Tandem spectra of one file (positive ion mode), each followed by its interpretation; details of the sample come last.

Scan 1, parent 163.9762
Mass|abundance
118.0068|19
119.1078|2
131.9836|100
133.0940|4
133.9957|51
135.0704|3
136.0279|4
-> Reads as inorganic or metal-containing ion. This scan alone may not settle the call. Confidence 0.66. tR 18.4 min.

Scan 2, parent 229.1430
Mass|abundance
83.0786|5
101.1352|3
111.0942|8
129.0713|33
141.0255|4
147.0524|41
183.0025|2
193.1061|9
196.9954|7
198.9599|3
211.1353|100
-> Ion formula probably C12H21O4+. This scan alone may not settle the call. tR 18.4 min.

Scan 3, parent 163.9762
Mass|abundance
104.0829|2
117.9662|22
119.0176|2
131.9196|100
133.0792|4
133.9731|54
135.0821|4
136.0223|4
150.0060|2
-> Reads as inorganic or metal-containing ion. This scan alone may not settle the call. Confidence 0.74. tR 18.4 min.

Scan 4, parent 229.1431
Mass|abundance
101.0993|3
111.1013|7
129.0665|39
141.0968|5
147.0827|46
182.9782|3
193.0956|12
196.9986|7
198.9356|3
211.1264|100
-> Ion formula probably C12H21O4+. This scan alone may not settle the call. Much of the strong signal is not assigned to this ion. tR 18.4 min.

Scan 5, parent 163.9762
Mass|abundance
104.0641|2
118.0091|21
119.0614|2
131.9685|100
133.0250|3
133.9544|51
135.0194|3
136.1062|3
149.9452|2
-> Reads as inorganic or metal-containing ion. This scan alone may not settle the call. Confidence 0.72. tR 18.5 min.

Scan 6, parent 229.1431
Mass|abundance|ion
111.0763|6|
129.0678|38|
141.0942|4|
147.0575|43|
183.0561|3|
193.1423|10|
197.0183|6|
198.9947|2|
211.1331|100|C12H19O3+ (H2O lost)
-> Ion formula probably C12H21O4+. This scan alone may not settle the call. Confidence 0.89. tR 18.5 min.

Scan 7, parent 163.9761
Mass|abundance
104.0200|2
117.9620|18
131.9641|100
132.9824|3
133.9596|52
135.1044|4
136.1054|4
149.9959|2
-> Reads as inorganic or metal-containing ion. This scan alone may not settle the call. Confidence 0.69. tR 18.5 min.

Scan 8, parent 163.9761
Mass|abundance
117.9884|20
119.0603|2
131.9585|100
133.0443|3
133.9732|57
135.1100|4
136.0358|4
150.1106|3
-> Reads as inorganic or metal-containing ion. This scan alone may not settle the call. Confidence 0.71. tR 18.5 min.

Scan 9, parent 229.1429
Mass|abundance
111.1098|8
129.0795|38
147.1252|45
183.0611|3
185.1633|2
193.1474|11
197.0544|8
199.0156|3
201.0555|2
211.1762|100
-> The ion is C12H21O4+. This scan alone may not settle the call. Much of the strong signal is not assigned to this ion. tR 18.5 min.

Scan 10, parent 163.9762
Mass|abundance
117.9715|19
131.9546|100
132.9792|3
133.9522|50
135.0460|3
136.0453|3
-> Reads as inorganic or metal-containing ion. This scan alone may not settle the call. Confidence 0.69. tR 18.5 min.

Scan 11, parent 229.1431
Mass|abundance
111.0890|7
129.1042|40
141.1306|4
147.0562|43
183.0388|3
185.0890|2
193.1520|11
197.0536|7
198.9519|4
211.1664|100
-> The ion is C12H21O4+. This scan alone may not settle the call. Much of the strong signal is not assigned to this ion. tR 18.5 min.

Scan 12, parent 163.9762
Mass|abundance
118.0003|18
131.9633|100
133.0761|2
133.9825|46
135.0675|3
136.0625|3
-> Reads as inorganic or metal-containing ion. This scan alone may not settle the call. Confidence 0.69. tR 18.5 min.

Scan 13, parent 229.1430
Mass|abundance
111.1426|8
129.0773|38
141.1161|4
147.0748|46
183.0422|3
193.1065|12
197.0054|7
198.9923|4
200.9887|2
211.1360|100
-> Ion formula probably C12H21O4+. This scan alone may not settle the call. tR 18.5 min.

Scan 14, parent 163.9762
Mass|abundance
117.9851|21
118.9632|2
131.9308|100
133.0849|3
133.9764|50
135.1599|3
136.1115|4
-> Reads as inorganic or metal-containing ion. This scan alone may not settle the call. Confidence 0.78. tR 18.5 min.

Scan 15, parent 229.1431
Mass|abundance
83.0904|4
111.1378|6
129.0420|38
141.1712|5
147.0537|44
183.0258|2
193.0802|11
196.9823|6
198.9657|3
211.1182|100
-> The ion is C12H21O4+. This scan alone may not settle the call. Much of the strong signal is not assigned to this ion. tR 18.5 min.

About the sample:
Source: Homo sapiens
Instrument: LTQ Orbitrap Velos (Thermo Scientific)
Preparation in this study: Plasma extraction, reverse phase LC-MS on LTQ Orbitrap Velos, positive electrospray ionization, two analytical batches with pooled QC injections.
This injection: material: maternal plasma
Dataset: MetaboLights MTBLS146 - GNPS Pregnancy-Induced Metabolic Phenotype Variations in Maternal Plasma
